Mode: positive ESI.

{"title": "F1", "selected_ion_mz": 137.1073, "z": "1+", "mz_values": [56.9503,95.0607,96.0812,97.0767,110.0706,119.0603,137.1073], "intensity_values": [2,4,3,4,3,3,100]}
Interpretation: Best ion formula, uncertain: C8H13N2+. Estimated probability 0.84. Retention time: 10.7 min.

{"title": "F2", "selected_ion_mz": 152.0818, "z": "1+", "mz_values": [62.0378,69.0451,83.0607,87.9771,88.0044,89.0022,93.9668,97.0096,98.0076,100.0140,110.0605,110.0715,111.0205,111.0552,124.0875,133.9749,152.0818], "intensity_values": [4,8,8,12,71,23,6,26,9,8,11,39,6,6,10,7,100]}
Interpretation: Best ion formula, uncertain: C7H10N3O+. Retention time: 10.7 min.

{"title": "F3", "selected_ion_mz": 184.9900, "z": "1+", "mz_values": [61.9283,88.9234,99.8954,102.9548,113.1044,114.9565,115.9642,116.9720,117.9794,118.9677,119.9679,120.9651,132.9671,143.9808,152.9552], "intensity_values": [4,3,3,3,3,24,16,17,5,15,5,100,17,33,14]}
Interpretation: Reads as inorganic or metal-containing ion. Estimated probability 0.80. Retention time: 10.7 min.

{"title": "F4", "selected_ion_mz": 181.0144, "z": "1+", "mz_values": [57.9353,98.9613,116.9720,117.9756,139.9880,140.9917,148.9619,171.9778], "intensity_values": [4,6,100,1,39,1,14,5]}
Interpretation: Reads as inorganic or metal-containing ion. Estimated probability 0.80. Retention time: 10.7 min.

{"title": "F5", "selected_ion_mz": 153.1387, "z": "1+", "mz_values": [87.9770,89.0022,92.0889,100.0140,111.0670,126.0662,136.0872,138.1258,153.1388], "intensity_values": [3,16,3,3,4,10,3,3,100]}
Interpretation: Best ion formula, uncertain: C9H17N2+. This scan alone may not settle the call. Retention time: 10.7 min.

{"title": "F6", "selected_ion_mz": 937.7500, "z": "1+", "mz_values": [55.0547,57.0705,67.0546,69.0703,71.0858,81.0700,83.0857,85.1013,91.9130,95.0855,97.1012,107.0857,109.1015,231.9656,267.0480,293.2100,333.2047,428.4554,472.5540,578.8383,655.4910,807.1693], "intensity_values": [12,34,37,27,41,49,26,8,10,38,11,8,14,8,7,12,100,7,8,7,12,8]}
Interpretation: Best ion formula, uncertain: C57H102NaO8+. Retention time: 10.3 min.

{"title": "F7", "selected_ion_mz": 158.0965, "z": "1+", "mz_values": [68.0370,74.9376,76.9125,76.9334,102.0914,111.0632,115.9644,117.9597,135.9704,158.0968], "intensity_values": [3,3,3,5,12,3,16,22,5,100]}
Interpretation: Reads as inorganic or metal-containing ion. Estimated probability 0.80. Retention time: 10.3 min.

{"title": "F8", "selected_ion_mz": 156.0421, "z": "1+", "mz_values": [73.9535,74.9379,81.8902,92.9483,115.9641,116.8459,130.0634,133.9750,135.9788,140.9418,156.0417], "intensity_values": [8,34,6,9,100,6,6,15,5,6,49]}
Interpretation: Reads as inorganic or metal-containing ion. Estimated probability 0.80. Retention time: 10.7 min.

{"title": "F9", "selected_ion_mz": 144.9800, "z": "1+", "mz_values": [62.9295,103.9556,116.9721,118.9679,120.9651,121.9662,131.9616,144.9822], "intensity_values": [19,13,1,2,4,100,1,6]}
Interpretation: Reads as inorganic or metal-containing ion. This scan alone may not settle the call. Estimated probability 0.78. Retention time: 10.5 min.

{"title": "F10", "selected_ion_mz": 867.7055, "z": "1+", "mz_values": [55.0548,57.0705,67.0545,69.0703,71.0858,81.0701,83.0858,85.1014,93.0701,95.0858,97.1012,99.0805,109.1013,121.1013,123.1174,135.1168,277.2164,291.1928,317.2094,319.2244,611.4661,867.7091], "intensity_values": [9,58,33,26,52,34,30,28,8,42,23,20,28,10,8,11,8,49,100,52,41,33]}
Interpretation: Best ion formula, uncertain: C53H96NaO7+. Retention time: 10.4 min.

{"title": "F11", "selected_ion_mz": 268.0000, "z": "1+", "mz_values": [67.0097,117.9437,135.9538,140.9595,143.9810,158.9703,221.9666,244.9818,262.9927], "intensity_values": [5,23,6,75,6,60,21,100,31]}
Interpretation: Reads as inorganic or metal-containing ion. Estimated probability 0.80. Retention time: 10.3 min.

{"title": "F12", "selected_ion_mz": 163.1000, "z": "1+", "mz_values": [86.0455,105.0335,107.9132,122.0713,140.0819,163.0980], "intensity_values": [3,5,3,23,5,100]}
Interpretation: Best ion formula, uncertain: C8H11N4+. Estimated probability 0.88. Retention time: 10.7 min.

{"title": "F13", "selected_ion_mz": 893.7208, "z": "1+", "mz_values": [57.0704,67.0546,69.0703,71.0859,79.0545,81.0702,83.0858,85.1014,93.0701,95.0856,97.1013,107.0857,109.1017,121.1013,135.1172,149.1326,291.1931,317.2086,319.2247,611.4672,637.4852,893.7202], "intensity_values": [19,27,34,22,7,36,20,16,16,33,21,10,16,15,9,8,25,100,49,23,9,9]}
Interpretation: Best ion formula, uncertain: C55H98NaO7+. Retention time: 10.6 min.

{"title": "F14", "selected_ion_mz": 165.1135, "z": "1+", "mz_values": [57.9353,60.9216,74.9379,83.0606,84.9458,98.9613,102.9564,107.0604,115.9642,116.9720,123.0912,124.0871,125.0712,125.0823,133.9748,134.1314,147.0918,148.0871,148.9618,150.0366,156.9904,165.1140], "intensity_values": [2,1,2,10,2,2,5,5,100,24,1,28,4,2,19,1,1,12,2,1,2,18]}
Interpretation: Best ion formula, uncertain: C8H13N4+. This scan alone may not settle the call. Some main peaks are unassigned, so the spectrum may be mixed. Retention time: 10.6 min.

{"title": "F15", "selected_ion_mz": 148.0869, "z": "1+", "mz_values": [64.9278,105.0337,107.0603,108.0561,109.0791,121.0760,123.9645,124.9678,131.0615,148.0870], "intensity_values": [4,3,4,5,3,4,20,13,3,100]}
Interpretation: C8H10N3+; most likely C8H9N3 as [M+H]+. No structure assigned. Retention time: 10.7 min.

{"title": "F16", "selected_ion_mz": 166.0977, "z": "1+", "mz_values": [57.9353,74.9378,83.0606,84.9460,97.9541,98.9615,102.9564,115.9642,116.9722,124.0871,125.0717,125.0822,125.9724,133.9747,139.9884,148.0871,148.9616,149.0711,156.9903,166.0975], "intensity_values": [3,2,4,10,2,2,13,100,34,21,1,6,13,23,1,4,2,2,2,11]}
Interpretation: Best ion formula, uncertain: C8H12N3O+. This scan alone may not settle the call. Some main peaks are unassigned, so the spectrum may be mixed. Retention time: 10.4 min.

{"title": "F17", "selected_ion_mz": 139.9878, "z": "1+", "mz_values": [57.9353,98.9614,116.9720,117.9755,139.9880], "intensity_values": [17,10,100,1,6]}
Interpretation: Reads as inorganic or metal-containing ion. Estimated probability 0.80. Retention time: 10.5 min.

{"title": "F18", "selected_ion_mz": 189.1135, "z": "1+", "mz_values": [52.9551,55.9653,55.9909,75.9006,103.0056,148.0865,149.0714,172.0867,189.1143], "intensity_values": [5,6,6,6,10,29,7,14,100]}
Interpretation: Best ion formula, uncertain: C10H13N4+. Estimated probability 0.73. Retention time: 10.7 min.

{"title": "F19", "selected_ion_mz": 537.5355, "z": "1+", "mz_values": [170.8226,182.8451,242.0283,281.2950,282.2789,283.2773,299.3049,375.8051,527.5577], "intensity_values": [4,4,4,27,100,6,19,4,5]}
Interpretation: [M+H]+ of C34H68N2O2; a weak lead is N-[2-(hexadecanoylamino)ethyl]hexadecanamide, CCCCCCCCCCCCCCCC(=O)NCCNC(=O)CCCCCCCCCCCCCCC or something close to it. Class: Fatty Acyls. Estimated probability 0.67. Retention time: 10.3 min.
Ranked candidates for C34H68N2O2 [M+H]+: 0.67 N-[2-(hexadecanoylamino)ethyl]hexadecanamide, CCCCCCCCCCCCCCCC(=O)NCCNC(=O)CCCCCCCCCCCCCCC | 0.33 not listed

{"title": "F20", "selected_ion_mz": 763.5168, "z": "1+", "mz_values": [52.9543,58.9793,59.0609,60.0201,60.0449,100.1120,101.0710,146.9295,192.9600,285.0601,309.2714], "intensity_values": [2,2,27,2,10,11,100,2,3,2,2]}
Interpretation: Unknown. Retention time: 10.6 min.

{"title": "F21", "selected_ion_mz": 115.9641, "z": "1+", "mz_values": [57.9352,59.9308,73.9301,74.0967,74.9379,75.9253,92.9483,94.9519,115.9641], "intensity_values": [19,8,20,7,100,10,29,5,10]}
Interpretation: Reads as inorganic or metal-containing ion. Estimated probability 0.80. Retention time: 10.2 min.

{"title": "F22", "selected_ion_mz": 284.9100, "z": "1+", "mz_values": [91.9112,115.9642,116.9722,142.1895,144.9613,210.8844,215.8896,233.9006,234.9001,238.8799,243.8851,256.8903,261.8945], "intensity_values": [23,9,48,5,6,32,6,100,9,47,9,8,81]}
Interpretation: Reads as inorganic or metal-containing ion. Estimated probability 0.80. Retention time: 10.6 min.

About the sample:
Mass spectrometer: Q Exactive
Run type: blank
Study: ABX 3D Mouse Plates 22-28
